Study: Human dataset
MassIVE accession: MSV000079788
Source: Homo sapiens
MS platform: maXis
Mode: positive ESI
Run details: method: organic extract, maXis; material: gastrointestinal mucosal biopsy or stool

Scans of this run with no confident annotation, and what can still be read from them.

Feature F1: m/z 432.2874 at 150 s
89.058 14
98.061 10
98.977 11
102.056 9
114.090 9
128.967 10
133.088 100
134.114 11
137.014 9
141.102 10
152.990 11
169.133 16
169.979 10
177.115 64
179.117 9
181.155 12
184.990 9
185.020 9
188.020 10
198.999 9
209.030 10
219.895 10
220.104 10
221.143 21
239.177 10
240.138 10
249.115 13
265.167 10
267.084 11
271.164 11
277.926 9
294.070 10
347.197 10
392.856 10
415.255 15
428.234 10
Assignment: Fragments with one fitting formula: 102.056 C4H8NO2+, 89.058 C4H9O2+. No confident formula. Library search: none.

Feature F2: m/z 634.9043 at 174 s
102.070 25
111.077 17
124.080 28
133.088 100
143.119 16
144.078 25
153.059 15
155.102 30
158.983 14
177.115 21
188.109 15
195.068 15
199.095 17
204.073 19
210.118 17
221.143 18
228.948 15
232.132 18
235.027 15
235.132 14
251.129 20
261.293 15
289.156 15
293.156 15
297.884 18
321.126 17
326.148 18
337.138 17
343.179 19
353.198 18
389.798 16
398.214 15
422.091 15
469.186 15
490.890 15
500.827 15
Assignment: Fragments with one fitting formula: 143.119 C7H15N2O+. No confident formula. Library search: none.

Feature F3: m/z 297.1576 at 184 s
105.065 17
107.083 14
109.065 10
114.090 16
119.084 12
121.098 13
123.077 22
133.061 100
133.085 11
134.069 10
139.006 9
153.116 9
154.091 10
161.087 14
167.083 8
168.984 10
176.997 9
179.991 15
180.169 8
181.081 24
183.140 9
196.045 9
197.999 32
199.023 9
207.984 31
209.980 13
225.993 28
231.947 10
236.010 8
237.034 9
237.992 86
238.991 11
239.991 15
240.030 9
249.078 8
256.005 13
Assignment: Fragments with one fitting formula: 109.065 C7H9O+, 105.065 C3H9N2O2+. No confident formula. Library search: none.

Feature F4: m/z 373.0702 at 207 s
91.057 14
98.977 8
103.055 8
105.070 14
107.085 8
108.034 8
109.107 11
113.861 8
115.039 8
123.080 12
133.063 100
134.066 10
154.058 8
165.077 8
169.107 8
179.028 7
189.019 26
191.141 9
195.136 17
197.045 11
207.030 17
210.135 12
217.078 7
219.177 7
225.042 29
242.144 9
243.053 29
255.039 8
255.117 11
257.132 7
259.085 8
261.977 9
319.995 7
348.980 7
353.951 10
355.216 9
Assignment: Fragments with one fitting formula: 115.039 C5H7O3+, 105.070 C8H9+, 103.055 C8H7+. No confident formula. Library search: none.

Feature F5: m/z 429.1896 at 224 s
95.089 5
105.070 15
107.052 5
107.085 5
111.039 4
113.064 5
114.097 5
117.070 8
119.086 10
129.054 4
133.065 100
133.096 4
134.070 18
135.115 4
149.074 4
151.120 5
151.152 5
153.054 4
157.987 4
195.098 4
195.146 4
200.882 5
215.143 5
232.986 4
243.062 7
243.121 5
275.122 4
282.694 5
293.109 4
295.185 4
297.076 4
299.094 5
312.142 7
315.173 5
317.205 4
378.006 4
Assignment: Tentative composition C24H29O7+. Estimated probability 0.88.
Annotated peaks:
315.173 C23H23O+
297.076 C17H13O5+
243.121 C12H19O5+
243.062 C14H11O4+
215.143 C15H19O+
153.054 C8H9O3+
135.115 C10H15+
133.065 C9H9O+
129.054 C6H9O3+
119.086 C9H11+
117.070 C9H9+
107.085 C8H11+
105.070 C8H9+

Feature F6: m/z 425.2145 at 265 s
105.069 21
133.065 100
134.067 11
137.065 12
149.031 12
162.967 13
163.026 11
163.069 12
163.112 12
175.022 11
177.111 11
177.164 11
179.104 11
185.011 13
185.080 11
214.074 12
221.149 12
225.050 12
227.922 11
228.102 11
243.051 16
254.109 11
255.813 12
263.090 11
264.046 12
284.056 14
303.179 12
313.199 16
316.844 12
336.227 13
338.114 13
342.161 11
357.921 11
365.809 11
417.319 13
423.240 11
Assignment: Fragments with one fitting formula: 163.112 C11H15O+. No confident formula. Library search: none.

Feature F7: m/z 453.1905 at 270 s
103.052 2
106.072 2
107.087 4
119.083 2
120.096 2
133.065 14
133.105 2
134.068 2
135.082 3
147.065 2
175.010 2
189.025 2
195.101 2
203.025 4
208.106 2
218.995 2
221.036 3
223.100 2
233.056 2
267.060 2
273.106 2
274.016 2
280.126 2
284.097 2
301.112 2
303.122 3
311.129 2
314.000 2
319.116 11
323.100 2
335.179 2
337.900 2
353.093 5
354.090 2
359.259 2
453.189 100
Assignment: Tentative composition C24H30NaO7+. This scan alone may not settle the call.

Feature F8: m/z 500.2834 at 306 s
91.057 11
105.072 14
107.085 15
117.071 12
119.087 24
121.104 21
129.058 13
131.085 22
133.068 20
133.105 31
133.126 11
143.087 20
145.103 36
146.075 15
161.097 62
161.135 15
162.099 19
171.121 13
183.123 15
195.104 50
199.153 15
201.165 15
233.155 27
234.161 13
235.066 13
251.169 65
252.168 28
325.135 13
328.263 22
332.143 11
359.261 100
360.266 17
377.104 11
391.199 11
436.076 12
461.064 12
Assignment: Fragments with one fitting formula: 131.085 C10H11+, 117.071 C9H9+. No confident formula. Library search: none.

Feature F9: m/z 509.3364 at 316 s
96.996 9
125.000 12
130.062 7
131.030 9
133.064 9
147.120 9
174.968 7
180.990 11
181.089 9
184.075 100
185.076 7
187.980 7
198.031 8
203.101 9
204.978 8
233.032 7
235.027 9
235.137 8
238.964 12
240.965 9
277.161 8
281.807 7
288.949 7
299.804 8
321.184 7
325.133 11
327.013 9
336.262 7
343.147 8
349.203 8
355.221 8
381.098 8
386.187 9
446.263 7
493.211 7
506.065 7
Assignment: Tentative composition C24H50N2O7P+. This scan alone may not settle the call. Estimated probability 0.71.
Candidates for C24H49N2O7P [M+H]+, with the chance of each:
CCCCCCCCCCCCCCCC(=O)NC(COP(=O)([O-])OCC[N+](C)(C)C)C(=O)O, p=0.25
something else, p=0.75
Annotated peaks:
446.263 C22H41NO6P+ (C2H9NO lost)
355.221 C16H36O6P+
321.184 C15H30O5P+
203.101 C8H15N2O4+
198.031 C8H9NO3P+
184.075 C12H10NO+
180.990 C4H6O6P+
133.064 C9H9O+
125.000 C2H6O4P+

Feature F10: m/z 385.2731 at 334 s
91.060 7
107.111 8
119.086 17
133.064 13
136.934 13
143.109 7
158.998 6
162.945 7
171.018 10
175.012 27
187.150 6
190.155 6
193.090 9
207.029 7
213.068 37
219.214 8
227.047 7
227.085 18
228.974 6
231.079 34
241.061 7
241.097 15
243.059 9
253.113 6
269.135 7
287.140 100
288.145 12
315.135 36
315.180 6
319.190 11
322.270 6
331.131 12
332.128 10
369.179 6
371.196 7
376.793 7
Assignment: Tentative composition C25H37O3+. Some main peaks are unassigned, so the spectrum may be mixed.

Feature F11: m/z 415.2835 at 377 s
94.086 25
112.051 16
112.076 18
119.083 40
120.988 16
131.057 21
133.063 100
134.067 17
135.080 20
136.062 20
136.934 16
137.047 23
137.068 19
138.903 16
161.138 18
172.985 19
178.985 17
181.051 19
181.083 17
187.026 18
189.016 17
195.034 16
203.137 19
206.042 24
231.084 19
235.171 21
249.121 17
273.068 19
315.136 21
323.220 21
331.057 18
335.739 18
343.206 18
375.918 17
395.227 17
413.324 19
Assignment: The ion is C24H40NaO4+. This scan alone may not settle the call. Some main peaks are unassigned, so the spectrum may be mixed.

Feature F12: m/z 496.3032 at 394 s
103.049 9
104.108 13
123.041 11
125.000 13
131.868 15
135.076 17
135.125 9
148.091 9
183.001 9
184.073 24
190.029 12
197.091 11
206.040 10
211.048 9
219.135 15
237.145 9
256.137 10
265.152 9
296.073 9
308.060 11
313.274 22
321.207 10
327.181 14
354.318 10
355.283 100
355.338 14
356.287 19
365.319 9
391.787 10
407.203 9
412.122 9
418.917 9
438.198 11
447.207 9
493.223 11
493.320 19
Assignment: Tentative composition C23H47NO8P+. Likely class: Glycerophospholipids. Estimated probability 0.80.
Annotated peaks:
365.319 C20H46O3P+
355.283 C21H39O4+
313.274 C19H37O3+
184.073 C5H15NO4P+
125.000 C2H6O4P+
104.108 C5H14NO+

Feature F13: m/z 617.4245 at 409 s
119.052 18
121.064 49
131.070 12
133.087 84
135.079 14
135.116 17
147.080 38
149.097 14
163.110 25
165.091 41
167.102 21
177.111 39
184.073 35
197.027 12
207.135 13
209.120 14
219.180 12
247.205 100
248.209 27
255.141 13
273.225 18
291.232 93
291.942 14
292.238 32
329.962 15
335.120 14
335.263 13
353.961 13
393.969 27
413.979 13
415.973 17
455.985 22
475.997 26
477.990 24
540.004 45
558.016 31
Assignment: Fragments with one fitting formula: 135.116 C10H15+. No confident formula. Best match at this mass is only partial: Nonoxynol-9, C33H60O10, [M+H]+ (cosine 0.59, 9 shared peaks).

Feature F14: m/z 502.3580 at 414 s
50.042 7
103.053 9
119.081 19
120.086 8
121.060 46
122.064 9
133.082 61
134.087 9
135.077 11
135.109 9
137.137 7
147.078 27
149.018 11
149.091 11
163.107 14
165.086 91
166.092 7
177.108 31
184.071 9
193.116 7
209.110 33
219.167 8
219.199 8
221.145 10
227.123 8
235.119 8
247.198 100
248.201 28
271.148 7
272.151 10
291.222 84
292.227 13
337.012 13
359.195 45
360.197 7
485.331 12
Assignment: Neutral losses: NH3 to 485.331. Fragments with one fitting formula: 149.091 C5H13N2O3+. No confident formula. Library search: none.

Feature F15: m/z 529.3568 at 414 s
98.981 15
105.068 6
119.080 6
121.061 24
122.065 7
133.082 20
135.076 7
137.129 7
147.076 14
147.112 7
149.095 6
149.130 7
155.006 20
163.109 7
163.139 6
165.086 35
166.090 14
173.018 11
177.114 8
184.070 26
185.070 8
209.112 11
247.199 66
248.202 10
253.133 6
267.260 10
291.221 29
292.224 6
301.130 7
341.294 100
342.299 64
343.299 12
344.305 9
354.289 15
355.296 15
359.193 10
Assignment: Fragments with one fitting formula: 147.112 C6H15N2O2+, 119.080 C4H11N2O2+. No confident formula. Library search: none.

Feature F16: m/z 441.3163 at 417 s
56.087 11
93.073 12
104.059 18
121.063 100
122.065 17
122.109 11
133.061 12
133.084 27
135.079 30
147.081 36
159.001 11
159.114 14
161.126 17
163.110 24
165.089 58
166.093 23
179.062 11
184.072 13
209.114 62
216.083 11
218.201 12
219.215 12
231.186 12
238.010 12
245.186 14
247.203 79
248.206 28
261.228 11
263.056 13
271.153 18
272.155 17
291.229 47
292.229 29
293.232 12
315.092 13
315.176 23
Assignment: Tentative composition C25H45O6+. This scan alone may not settle the call. Some main peaks are unassigned, so the spectrum may be mixed.
